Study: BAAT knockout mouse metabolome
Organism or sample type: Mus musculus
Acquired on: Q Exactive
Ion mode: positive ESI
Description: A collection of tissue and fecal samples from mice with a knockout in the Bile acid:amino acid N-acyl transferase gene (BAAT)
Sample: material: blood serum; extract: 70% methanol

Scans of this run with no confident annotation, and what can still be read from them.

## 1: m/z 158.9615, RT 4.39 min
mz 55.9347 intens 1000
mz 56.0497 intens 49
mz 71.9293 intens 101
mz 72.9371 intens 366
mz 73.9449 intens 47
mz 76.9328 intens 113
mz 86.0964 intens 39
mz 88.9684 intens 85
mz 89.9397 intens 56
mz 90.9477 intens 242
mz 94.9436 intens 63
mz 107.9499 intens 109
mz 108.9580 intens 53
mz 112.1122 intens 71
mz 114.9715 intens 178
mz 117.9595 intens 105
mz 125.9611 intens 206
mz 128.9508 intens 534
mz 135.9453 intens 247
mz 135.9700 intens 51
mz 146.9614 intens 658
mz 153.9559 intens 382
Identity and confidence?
Reads as inorganic or metal-containing ion.

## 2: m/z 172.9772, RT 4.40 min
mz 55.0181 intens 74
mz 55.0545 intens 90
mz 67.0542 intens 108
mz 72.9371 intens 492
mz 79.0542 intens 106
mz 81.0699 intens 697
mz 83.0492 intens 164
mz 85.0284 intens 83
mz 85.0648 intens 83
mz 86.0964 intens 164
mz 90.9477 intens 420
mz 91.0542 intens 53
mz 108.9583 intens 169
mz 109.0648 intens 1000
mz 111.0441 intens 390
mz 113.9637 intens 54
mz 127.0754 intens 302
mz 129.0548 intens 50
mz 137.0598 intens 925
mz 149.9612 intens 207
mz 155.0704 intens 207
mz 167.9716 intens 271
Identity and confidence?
Reads as iron adduct ion (FeC4H7NO3+). This scan alone may not settle the call.

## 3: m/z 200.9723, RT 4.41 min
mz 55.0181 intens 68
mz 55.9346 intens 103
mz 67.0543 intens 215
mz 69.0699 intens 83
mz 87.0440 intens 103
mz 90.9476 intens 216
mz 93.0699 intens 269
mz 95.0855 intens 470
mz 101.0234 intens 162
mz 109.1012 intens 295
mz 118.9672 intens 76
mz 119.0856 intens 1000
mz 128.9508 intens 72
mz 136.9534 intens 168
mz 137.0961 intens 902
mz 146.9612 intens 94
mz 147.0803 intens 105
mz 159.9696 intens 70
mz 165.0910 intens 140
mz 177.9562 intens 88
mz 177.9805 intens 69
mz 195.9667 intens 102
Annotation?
Reads as iron adduct ion (FeC5H7NO4+). This scan alone may not settle the call.

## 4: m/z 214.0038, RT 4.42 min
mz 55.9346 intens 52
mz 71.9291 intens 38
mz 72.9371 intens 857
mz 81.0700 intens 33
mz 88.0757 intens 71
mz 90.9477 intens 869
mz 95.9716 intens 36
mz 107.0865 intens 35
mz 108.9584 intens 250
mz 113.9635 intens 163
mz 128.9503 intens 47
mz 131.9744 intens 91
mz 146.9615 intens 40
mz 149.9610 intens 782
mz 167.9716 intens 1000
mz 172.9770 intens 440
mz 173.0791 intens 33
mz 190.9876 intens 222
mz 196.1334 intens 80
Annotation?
Reads as inorganic or metal-containing ion.

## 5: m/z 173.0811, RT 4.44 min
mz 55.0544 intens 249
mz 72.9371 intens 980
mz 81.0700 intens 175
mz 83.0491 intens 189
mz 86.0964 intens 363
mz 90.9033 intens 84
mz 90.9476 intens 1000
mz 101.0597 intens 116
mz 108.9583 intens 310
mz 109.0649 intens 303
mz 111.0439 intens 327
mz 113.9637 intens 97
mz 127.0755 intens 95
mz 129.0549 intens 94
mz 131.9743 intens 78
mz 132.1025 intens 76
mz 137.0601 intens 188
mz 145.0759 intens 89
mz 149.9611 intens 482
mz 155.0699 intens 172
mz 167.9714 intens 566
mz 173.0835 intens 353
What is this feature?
Losses from the precursor: H2O to 155.0699, 2 H2O to 137.0601, CH2O2 + H2O to 109.0649. Fragments with one fitting formula: 155.0699 C8H11O3+, 145.0759 C9H9N2+, 129.0549 C6H9O3+, 127.0755 C7H11O2+, 111.0439 C6H7O2+, 109.0649 C7H9O+, 101.0597 C5H9O2+, 83.0491 C5H7O+, 81.0700 C6H9+, 55.0544 C4H7+.

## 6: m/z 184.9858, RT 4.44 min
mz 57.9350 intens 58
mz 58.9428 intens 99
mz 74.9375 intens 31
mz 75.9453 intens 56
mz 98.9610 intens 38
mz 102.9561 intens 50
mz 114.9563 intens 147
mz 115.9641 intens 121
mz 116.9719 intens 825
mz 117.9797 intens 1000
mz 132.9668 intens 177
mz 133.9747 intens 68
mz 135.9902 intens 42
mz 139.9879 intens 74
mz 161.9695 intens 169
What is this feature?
Reads as inorganic or metal-containing ion.

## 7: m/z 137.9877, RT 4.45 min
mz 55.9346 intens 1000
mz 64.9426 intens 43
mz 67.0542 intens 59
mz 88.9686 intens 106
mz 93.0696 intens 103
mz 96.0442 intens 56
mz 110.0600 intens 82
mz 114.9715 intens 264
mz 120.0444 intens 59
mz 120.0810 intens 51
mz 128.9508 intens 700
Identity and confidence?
Reads as inorganic or metal-containing ion.

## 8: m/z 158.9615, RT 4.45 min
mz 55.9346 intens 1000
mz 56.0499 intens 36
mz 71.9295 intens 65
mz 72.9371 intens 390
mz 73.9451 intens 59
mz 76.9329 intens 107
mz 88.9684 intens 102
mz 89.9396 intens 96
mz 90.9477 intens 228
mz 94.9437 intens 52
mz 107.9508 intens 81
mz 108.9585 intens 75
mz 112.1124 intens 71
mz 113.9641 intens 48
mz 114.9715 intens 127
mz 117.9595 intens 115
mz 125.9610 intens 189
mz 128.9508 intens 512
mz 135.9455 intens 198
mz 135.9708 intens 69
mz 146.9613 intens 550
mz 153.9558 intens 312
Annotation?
Reads as inorganic or metal-containing ion.
